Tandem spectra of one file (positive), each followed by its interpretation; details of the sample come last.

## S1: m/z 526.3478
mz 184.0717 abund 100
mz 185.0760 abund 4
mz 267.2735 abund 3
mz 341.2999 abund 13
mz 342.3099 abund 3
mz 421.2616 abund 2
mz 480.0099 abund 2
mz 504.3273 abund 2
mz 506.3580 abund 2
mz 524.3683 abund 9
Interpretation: Ion C25H53NO8P+, likely [M+H]+ of C25H52NO8P; structure open. A better scan would help confirm this. RT 6.9 min.

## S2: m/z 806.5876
mz 86.0944 abund 9
mz 146.9794 abund 10
mz 159.1393 abund 4
mz 184.0711 abund 100
mz 185.0783 abund 9
mz 601.5327 abund 5
mz 603.5393 abund 8 "C39H71O4+"
mz 623.4963 abund 13
mz 625.5183 abund 11
mz 625.5734 abund 4
mz 626.5157 abund 9
mz 747.4933 abund 25
mz 748.4987 abund 6
mz 749.5145 abund 14
mz 750.5186 abund 5
mz 804.5392 abund 3
Interpretation: Tentative composition C43H85NO10P+. A better scan would help confirm this. RT 7.4 min.

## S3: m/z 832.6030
mz 86.0954 abund 4 "C5H12N+"
mz 124.9977 abund 2
mz 146.9805 abund 7
mz 184.0714 abund 100
mz 185.0742 abund 9
mz 215.1443 abund 2
mz 577.5153 abund 7
mz 578.5285 abund 3
mz 627.5356 abund 3
mz 629.5532 abund 3
mz 648.5681 abund 5
mz 649.5141 abund 16
mz 650.5225 abund 11
mz 650.5787 abund 5
mz 651.5732 abund 3
mz 652.5267 abund 3
mz 652.6099 abund 3
mz 772.5750 abund 2
mz 773.5072 abund 15
mz 774.5092 abund 7
mz 774.5792 abund 9
mz 775.5120 abund 5
mz 775.5686 abund 4
mz 776.5161 abund 2
mz 776.5939 abund 4
mz 778.6050 abund 3
Interpretation: A weak lead: PS 39:1, C45H86NO10P, [M+H]+. A better scan would help confirm this. RT 9.4 min.

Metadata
Sample origin: Homo sapiens
MS platform: maXis
Clinical group: inflammatory bowel disease
Material: blood serum
Title: IBD 200 Human Fecal and Serum Samples 020520
Accession: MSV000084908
